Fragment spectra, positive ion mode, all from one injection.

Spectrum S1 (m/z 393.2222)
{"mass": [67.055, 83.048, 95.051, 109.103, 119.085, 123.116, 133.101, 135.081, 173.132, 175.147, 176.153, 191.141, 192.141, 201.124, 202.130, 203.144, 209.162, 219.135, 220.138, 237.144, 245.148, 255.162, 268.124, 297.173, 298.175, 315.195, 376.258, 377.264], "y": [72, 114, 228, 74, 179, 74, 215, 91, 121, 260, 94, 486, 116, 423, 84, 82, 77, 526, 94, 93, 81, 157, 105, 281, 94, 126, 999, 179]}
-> Ion formula C22H33O6+; adduct and structure open. A better scan would help confirm this. Some main peaks are unassigned, so the spectrum may be mixed. Retention 793 s.

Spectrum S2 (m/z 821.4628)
{"mass": [113.098, 114.102, 175.151, 201.127, 203.140, 219.137, 231.143, 237.148, 245.153, 255.170, 265.142, 269.184, 297.175, 298.171, 305.198, 309.173, 315.194, 316.190, 323.188, 333.206, 357.202, 358.200, 375.216, 375.279, 376.222, 393.230, 394.226, 411.236], "y": [218, 67, 81, 165, 71, 66, 96, 84, 84, 74, 110, 97, 712, 113, 74, 150, 337, 80, 87, 255, 329, 70, 999, 269, 230, 558, 105, 136], "ann": ["", "", "", "C14H17O+", "", "C14H19O2+", "", "C14H21O3+", "C16H21O2+", "", "C15H21O4+", "", "", "", "C15H29O6+", "", "C20H27O3+", "", "C18H27O5+", "C20H29O4+", "C22H29O4+", "", "C22H31O5+", "", "", "C22H33O6+", "", ""]}
-> Best ion formula, uncertain: C44H69O14+. A better scan would help confirm this. Retention 795 s.
Structure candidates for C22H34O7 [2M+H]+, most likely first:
- Forskolin, C=CC1(C)CC(=O)C2(O)C(C)(O1)C(OC(C)=O)C(O)C1C(C)(C)CCC(O)C12C (0.30)
- Isoforskolin, C=CC1(C)CC(=O)C2(O)C(C)(O1)C(O)C(OC(C)=O)C1C(C)(C)CCC(O)C12C (0.07)
- something else (0.63)

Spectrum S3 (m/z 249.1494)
{"mass": [79.053, 81.068, 83.048, 84.050, 85.064, 91.054, 93.069, 95.012, 96.013, 97.066, 119.085, 121.101, 129.068, 147.080, 148.086, 151.074], "y": [28, 41, 361, 25, 30, 44, 44, 999, 49, 35, 80, 59, 56, 278, 31, 35], "ann": ["", "", "C5H7O+", "", "", "C7H7+", "C7H9+", "C5H3O2+", "", "", "C9H11+", "", "", "", "", ""]}
-> Ion C15H21O3+, likely [M+H]+ of C15H20O3; structure open. Retention 1142 s.
Structure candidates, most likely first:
- 1-(furan-3-yl)-4,8-dimethylnon-7-ene-1,6-dione, CC(C)=CC(=O)CC(C)CCC(=O)c1ccoc1 as [M+H]+ (0.32)
- Athanagrandione, CC(C)CC(=O)CC(C)(O)CCC(=O)c1ccoc1 as [M+H-H2O]+ (0.17)
- something else (0.51)

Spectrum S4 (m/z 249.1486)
{"mass": [79.054, 81.069, 83.048, 84.054, 85.065, 91.055, 93.071, 95.013, 96.014, 105.071, 107.049, 119.085, 121.101, 125.059, 129.068, 147.080, 148.087, 151.074], "y": [55, 57, 514, 32, 60, 34, 51, 999, 60, 22, 22, 84, 90, 36, 76, 236, 20, 29], "ann": ["C6H7+", "C6H9+", "C5H7O+", "", "C5H9O+", "", "C7H9+", "C5H3O2+", "", "", "", "C9H11+", "", "", "", "", "", ""]}
-> Ion C15H21O3+, likely [M+H]+ of C15H20O3; structure open. Retention 1169 s.
Structure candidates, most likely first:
- 1-(furan-3-yl)-4,8-dimethylnon-7-ene-1,6-dione, CC(C)=CC(=O)CC(C)CCC(=O)c1ccoc1 as [M+H]+ (0.32)
- Athanagrandione, CC(C)CC(=O)CC(C)(O)CCC(=O)c1ccoc1 as [M+H-H2O]+ (0.17)
- something else (0.51)

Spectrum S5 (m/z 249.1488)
{"mass": [57.072, 69.067, 79.053, 81.068, 83.048, 85.063, 91.054, 93.068, 95.012, 95.086, 96.017, 97.064, 105.072, 107.046, 119.051, 119.088, 121.100, 125.055, 129.070, 147.079, 149.093, 151.070, 157.075], "y": [26, 21, 36, 45, 426, 48, 61, 42, 999, 23, 38, 26, 28, 34, 24, 76, 61, 20, 38, 232, 23, 26, 28], "ann": ["", "", "", "", "C5H7O+", "", "C7H7+", "C7H9+", "C5H3O2+", "", "", "", "", "", "", "", "", "", "", "", "", "", ""]}
-> Ion C15H21O3+, likely [M+H]+ of C15H20O3; structure open. Retention 1357 s.
Structure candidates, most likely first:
- 1-(furan-3-yl)-4,8-dimethylnon-7-ene-1,6-dione, CC(C)=CC(=O)CC(C)CCC(=O)c1ccoc1 as [M+H]+ (0.32)
- Athanagrandione, CC(C)CC(=O)CC(C)(O)CCC(=O)c1ccoc1 as [M+H-H2O]+ (0.17)
- something else (0.51)

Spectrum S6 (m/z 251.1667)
{"mass": [72.083, 79.053, 81.068, 83.050, 84.050, 85.064, 91.054, 93.034, 93.067, 95.012, 95.052, 95.089, 96.016, 97.014, 105.069, 106.065, 119.044, 119.083, 120.091, 121.099, 122.102, 125.058, 125.085, 129.066, 131.086, 147.080, 151.079, 167.110], "y": [25, 97, 40, 413, 63, 195, 38, 48, 56, 999, 36, 36, 100, 48, 50, 28, 32, 93, 26, 92, 34, 62, 23, 48, 24, 223, 33, 23], "ann": ["", "C6H7+", "", "C5H7O+", "", "C5H9O+", "", "C6H5O+", "", "C5H3O2+", "", "", "", "", "C8H9+", "", "", "", "", "", "", "C7H9O2+", "", "", "", "", "", ""]}
-> [M+H]+ of C15H22O3; a weak lead is Myoporone, CC(C)CC(=O)CC(C)CCC(=O)c1ccoc1 or something close to it. Retention 1430 s.
Structure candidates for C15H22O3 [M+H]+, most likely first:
- Myoporone, CC(C)CC(=O)CC(C)CCC(=O)c1ccoc1 (0.30)
- 1-(furan-3-yl)-5-hydroxy-4,8-dimethylnon-7-en-1-one, CC(C)=CCC(O)C(C)CCC(=O)c1ccoc1 (0.07)
- CC(C)CC(=O)C1C(C)CCC1(O)c1ccoc1 (0.05)
- CC(C)CC1(O)CC(C)CC1C(=O)c1ccoc1 (0.05)
- something else (0.53)

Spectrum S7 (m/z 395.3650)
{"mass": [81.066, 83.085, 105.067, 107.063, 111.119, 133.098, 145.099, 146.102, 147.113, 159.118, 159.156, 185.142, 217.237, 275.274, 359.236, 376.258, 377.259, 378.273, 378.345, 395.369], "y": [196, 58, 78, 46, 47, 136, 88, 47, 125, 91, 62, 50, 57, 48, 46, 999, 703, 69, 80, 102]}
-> Ion formula C29H47+; adduct and structure open. A better scan would help confirm this. Some main peaks are unassigned, so the spectrum may be mixed. Retention 1445 s.

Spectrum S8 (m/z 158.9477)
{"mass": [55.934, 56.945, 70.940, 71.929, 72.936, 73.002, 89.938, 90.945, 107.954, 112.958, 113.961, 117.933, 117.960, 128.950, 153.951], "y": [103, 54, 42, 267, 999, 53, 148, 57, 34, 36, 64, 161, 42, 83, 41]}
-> Likely inorganic or metal-containing ion. Retention 1670 s.

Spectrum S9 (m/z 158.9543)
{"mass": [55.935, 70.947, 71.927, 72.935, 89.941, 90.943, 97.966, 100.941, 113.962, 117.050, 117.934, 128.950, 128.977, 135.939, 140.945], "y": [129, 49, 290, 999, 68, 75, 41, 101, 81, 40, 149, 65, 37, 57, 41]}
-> Likely inorganic or metal-containing ion. Retention 1674 s.

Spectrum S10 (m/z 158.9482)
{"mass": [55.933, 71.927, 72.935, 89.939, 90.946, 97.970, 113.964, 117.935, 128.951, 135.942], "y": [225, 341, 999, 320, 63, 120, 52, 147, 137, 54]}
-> Likely inorganic or metal-containing ion. Retention 1692 s.

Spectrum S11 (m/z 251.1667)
{"mass": [57.070, 79.055, 81.033, 81.068, 83.048, 85.064, 91.054, 93.069, 95.013, 95.086, 96.028, 97.064, 99.063, 105.037, 105.068, 107.046, 119.081, 121.100, 125.059, 135.143, 143.082, 147.080, 148.088, 149.076, 165.105, 171.074], "y": [36, 47, 47, 67, 329, 197, 70, 44, 999, 44, 60, 33, 41, 29, 37, 33, 43, 124, 75, 28, 33, 211, 34, 33, 37, 29], "ann": ["", "C6H7+", "C5H5O+", "C6H9+", "C5H7O+", "C5H9O+", "C7H7+", "C7H9+", "C5H3O2+", "C7H11+", "", "", "", "", "", "", "", "", "C7H9O2+", "", "", "", "", "", "", ""]}
-> [M+H]+ of C15H22O3; a weak lead is Myoporone, CC(C)CC(=O)CC(C)CCC(=O)c1ccoc1 or something close to it. Retention 1787 s.
Structure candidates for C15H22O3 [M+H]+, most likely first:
- Myoporone, CC(C)CC(=O)CC(C)CCC(=O)c1ccoc1 (0.29)
- 1-(furan-3-yl)-5-hydroxy-4,8-dimethylnon-7-en-1-one, CC(C)=CCC(O)C(C)CCC(=O)c1ccoc1 (0.07)
- CC(C)CC(=O)C1C(C)CCC1(O)c1ccoc1 (0.05)
- CC(C)CC1(O)CC(C)CC1C(=O)c1ccoc1 (0.05)
- something else (0.54)

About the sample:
Species: Eremophila buirchellii
Instrument: micrOTOF-Q II
Setting: eremean
Material: leaf extract
Phylogenetic clade: h10
Project: Plant tribe Myoporeae: 291 species and subspecies
Keywords: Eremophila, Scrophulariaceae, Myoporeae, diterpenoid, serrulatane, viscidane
